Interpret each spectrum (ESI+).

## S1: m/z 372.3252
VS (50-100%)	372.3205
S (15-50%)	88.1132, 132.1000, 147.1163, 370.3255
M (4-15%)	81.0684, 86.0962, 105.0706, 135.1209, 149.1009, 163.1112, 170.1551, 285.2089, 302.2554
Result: The ion is C25H42NO+. This scan alone may not settle the call. Retention 10.3 min.

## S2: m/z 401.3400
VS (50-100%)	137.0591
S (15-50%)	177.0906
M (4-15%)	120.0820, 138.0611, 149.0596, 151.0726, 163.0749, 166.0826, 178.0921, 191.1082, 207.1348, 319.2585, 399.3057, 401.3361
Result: Fragments: 177.0906 C11H13O2+, 163.0749 C10H11O2+, 149.0596 C9H9O2+, 137.0591 C8H9O2+. Ion C27H45O2+, likely [M+H]+ of C27H44O2; structure open. Confidence 0.80. Retention 10.3 min.
Ranked candidates for C27H44O2 [M+H]+: CC(=CCCC(C)CCCC1(C)CCc2cc(O)cc(C)c2O1)CCCC(C)C: 0.30; something else: 0.70

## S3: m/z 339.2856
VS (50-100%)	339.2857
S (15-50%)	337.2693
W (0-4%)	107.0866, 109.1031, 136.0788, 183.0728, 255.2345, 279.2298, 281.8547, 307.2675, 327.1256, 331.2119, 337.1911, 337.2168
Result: Tentative composition C21H39O3+. This scan alone may not settle the call. Retention 10.3 min.

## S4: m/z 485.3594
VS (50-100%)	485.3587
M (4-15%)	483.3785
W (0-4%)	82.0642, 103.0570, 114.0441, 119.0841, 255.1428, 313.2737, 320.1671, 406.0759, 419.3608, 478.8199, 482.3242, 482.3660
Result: The ion is C29H50NaO4+. Another ion of the same compound would help confirm this. Retention 10.3 min.

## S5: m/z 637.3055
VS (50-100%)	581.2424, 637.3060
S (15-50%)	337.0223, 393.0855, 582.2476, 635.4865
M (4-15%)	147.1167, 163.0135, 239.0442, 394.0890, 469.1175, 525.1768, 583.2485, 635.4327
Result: Losses from the precursor: C4H8 to 581.2424. Fragments with one fitting formula: 147.1167 C11H15+. Retention 10.3 min.

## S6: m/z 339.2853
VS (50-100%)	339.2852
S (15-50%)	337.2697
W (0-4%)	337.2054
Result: Tentative composition C21H39O3+. This scan alone may not settle the call. Retention 10.3 min.

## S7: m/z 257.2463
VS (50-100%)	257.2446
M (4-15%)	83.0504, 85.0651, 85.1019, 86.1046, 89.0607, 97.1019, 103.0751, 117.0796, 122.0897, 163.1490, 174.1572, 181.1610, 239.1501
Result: Peaks explained: 103.0751 C5H11O2+, 97.1019 C7H13+, 85.1019 C6H13+, 85.0651 C5H9O+. Ion C16H33O2+, likely [M+H]+ of C16H32O2; structure open. Retention 10.3 min.

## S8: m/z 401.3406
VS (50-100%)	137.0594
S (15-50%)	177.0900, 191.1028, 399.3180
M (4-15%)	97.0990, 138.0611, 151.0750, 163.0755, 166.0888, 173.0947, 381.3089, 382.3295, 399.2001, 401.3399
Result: The ion is C27H45O2+. This scan alone may not settle the call. Confidence 0.94. Retention 10.4 min.
Ranked candidates for C27H44O2 [M+H]+: CC(=CCCC(C)CCCC1(C)CCc2cc(O)cc(C)c2O1)CCCC(C)C: 0.06; CC(C)=CCCC(C)CCCC(C)CCCC1(C)CCc2cc(O)cc(C)c2O1: 0.06; CC(=CCCC1(C)CCc2cc(O)cc(C)c2O1)CCCC(C)CCCC(C)C: 0.03; something else: 0.85

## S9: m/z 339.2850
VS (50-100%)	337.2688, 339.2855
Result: Tentative composition C21H39O3+. This scan alone may not settle the call. Retention 10.4 min.

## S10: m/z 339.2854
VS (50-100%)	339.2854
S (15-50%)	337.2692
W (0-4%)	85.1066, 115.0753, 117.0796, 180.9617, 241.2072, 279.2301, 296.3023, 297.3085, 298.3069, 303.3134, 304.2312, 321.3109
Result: Tentative composition C21H39O3+. This scan alone may not settle the call. Retention 10.4 min.

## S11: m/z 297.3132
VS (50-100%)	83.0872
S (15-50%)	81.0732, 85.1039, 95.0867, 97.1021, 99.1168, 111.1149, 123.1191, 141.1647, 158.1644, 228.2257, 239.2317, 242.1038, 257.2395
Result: Fragments: 111.1149 C8H15+, 99.1168 C7H15+. Tentative composition C20H41O+. Much of the strong signal is not assigned to this ion. Retention 10.5 min.

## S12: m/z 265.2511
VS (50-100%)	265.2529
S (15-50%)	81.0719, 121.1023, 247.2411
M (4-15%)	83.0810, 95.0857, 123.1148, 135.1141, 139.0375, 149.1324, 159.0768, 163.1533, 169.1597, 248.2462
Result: Main product ions: 247.2411 C18H31+, 149.1324 C11H17+. The ion is C18H33O+. Retention 10.5 min.

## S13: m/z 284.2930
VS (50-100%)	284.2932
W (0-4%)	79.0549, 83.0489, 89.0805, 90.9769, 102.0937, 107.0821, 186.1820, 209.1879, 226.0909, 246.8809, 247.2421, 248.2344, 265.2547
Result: Tentative composition C18H38NO+. This scan alone may not settle the call. Retention 10.5 min.

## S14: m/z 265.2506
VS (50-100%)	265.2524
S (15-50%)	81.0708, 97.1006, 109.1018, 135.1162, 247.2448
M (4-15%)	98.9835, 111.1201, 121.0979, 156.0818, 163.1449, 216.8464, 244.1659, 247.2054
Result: Fragments: 135.1162 C10H15+, 97.1006 C7H13+. Ion C18H33O+, likely [M+H]+ of C18H32O; structure open. Retention 10.5 min.

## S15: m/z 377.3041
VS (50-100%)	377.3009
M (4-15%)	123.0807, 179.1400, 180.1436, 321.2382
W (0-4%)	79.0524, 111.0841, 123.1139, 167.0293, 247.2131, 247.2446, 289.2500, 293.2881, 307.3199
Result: Fragment formulas: 321.2382 C20H33O3+, 289.2500 C20H33O+, 123.0807 C8H11O+, 79.0524 C6H7+. Tentative composition C24H41O3+. Retention 10.5 min.

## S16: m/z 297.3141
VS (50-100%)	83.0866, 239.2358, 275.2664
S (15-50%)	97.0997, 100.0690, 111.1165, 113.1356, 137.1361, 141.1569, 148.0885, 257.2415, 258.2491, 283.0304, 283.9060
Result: Peaks explained: 239.2358 C16H31O+, 111.1165 C8H15+, 97.0997 C7H13+. Ion C20H41O+, likely [M+H]+ of C20H40O; structure open. Much of the strong signal is not assigned to this ion. Retention 10.5 min.

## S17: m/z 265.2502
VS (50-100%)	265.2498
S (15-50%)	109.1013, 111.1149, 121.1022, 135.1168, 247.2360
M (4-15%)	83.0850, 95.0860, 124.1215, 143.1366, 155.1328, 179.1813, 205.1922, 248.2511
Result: Fragments: 135.1168 C10H15+, 111.1149 C8H15+, 109.1013 C8H13+, 95.0860 C7H11+. The ion is C18H33O+. Retention 10.5 min.

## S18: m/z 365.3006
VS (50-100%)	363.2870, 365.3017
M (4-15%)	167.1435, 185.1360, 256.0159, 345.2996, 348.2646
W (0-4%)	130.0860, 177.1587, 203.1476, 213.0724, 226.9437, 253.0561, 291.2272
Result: Tentative composition C21H42NaO3+. Another ion of the same compound would help confirm this. Retention 10.5 min.

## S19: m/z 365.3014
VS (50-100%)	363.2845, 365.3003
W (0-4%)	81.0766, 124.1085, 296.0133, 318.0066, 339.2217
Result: Tentative composition C21H42NaO3+. Another ion of the same compound would help confirm this. Retention 10.5 min.

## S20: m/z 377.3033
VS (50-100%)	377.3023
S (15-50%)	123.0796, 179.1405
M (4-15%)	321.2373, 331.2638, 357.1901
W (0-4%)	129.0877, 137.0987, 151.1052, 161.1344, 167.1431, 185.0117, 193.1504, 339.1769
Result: Main product ions: 331.2638 C22H35O2+, 179.1405 C12H19O+, 167.1431 C11H19O+, 123.0796 C8H11O+. Tentative composition C24H41O3+. Confidence 0.84. Retention 10.5 min.

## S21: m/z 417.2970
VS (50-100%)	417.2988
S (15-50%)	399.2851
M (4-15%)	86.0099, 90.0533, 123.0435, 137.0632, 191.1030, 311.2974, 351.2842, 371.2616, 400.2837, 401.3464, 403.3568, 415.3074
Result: Tentative composition C26H41O4+. This scan alone may not settle the call. Retention 10.5 min.

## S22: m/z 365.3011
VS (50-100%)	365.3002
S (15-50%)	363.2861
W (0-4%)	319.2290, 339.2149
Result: Tentative composition C21H42NaO3+. Another ion of the same compound would help confirm this. Retention 10.5 min.

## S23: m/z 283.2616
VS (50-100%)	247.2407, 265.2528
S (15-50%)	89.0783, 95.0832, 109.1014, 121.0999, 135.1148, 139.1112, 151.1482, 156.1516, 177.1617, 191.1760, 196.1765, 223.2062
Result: Assigned ions: 265.2528 C18H33O+, 247.2407 C18H31+, 135.1148 C10H15+. The ion is C18H35O2+. Retention 10.5 min.

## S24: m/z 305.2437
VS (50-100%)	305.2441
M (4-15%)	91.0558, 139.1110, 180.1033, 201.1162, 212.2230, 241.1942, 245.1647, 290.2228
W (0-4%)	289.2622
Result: Tentative composition C20H33O2+. This scan alone may not settle the call. Retention 10.5 min.

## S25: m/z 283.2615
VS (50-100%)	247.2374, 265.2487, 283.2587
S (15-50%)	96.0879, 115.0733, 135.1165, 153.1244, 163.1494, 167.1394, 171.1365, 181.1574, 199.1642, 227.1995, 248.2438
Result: Losses from the precursor: C4H8 to 227.1995. Retention 10.6 min.

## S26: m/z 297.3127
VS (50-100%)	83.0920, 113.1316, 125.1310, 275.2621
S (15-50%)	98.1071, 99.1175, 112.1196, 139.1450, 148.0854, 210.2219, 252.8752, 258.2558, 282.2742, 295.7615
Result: Tentative composition C20H41O+. This scan alone may not settle the call. Much of the strong signal is not assigned to this ion. Retention 10.6 min.

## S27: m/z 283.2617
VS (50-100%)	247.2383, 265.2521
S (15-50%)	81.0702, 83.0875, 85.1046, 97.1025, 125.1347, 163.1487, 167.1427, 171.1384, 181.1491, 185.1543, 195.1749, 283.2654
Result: Fragment formulas: 265.2521 C18H33O+, 195.1749 C13H23O+, 171.1384 C10H19O2+. The ion is C18H35O2+. Retention 10.6 min.

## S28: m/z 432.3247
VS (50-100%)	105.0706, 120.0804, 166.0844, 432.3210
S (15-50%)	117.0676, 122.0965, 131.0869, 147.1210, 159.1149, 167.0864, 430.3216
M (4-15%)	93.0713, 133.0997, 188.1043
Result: Fragments: 159.1149 C12H15+, 133.0997 C10H13+, 122.0965 C8H12N+, 120.0804 C8H10N+, 105.0706 C8H9+. Tentative composition C30H42NO+. Confidence 0.82. Retention 10.6 min.

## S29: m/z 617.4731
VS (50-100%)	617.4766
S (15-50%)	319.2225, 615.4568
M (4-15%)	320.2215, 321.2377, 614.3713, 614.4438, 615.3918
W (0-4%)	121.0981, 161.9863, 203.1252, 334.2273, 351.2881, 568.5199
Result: Tentative composition C36H66NaO6+. This scan alone may not settle the call. Retention 10.6 min.

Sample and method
Species: Mus musculus
Mass spectrometer: maXis
Preparation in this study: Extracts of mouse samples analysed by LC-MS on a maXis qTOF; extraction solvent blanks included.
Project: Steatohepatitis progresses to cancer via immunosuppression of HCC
